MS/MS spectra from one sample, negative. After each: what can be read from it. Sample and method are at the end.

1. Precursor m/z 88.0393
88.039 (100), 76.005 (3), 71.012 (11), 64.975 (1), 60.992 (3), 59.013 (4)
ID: C3H6NO2-; most likely C3H7NO2 as [M-H]-. No structure assigned. This scan alone may not settle the call. (p = 0.81).

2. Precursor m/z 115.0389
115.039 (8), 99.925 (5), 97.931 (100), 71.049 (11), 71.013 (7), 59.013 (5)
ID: C5H7O3-; most likely C5H8O3 as [M-H]-. No structure assigned.

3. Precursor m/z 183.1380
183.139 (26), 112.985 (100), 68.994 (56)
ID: Composition C11H19O2-; not identified further. May be an in-source fragment. Some main peaks are unassigned, so the spectrum may be mixed.

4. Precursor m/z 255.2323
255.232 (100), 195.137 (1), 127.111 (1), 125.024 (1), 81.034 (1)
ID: Assigned ions: 127.111 C8H15O-, 81.034 C5H5O-. Best ion formula, uncertain: C16H31O2-. (p = 0.89).

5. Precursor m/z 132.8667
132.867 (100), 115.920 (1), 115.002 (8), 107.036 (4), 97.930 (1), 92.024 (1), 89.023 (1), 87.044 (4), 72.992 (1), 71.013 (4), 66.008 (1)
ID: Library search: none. No formula scored well.

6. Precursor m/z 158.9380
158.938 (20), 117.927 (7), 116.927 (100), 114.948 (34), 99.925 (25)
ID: Likely inorganic or metal-containing ion. (p = 0.80).

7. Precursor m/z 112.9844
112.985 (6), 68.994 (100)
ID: Best ion formula, uncertain: C2F3O2-. Class: Carboxylic acids and derivatives. (p = 0.62).
Chance of each structure for C2HF3O2 [M-H]-: Trifluoroacetic acid, O=C(O)C(F)(F)F (48%) | not listed (52%)

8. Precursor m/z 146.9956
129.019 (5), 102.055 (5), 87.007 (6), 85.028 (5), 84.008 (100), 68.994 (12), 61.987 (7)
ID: C4H4ClN2O2-; most likely C4H4N2O2 as [M+Cl]-. No structure assigned. This ion alone may not settle the call. (p = 0.77).

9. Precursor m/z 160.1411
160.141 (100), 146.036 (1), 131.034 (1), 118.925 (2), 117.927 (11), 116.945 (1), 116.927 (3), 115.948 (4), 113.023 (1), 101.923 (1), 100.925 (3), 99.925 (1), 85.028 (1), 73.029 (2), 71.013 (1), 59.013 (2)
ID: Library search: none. No formula scored well.

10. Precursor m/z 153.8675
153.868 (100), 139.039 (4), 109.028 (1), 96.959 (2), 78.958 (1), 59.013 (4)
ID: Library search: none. No formula scored well.

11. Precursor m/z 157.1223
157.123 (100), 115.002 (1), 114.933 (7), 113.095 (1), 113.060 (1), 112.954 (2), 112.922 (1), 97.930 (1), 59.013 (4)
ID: Fragment formulas: 113.095 C7H13O-, 59.013 C2H3O2-. C9H17O2-; most likely C9H18O2 as [M-H]-. No structure assigned.

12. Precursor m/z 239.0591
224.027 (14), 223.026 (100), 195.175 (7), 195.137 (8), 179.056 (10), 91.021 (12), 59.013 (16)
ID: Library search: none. Tentative formulas, best first: C9H11N4O2S- (65% of fragment height). The first would be C9H12N4O2S as [M-H]-. If C9H11N4O2S-: fragments: 223.026 C8H7N4O2S-, 179.056 C7H7N4O2-, 91.021 C3H7OS-, 59.013 C2H3O2-.

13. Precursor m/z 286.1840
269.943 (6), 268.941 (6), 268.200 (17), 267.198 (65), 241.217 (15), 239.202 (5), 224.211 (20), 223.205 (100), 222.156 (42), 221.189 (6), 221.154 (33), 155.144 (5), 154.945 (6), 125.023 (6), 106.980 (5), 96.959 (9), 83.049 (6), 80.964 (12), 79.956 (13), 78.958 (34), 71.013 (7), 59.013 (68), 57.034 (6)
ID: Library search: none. No formula scored well. Small ions: 71.013 C3H3O2-, 59.013 C2H3O2-, 57.034 C3H5O-.

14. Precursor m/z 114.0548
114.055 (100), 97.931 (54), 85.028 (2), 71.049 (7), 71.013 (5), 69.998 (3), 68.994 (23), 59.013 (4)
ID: Composition C5H8NO2-; not identified further. This scan alone may not settle the call.

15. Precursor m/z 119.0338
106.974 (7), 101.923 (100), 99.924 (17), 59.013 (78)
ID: Best ion formula, uncertain: C4H7O4-.

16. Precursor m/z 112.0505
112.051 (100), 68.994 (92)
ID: Best ion formula, uncertain: C4H6N3O-.

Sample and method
Species named by the depositors: Rattus norvegicus
Instrument: Thermo Q Exactive HF-X Orbitrap
Preparation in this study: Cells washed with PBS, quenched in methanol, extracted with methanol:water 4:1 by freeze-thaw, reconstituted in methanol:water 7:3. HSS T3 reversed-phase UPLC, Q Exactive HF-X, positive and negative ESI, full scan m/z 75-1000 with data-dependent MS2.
Run details: method: negative ion mode, reversed phase HSS T3; chromatography: Reversed phase; ACQUITY UPLC HSS T3 (100 x 2.1mm,1.8um); material: Rat H9C2 cell line
Title: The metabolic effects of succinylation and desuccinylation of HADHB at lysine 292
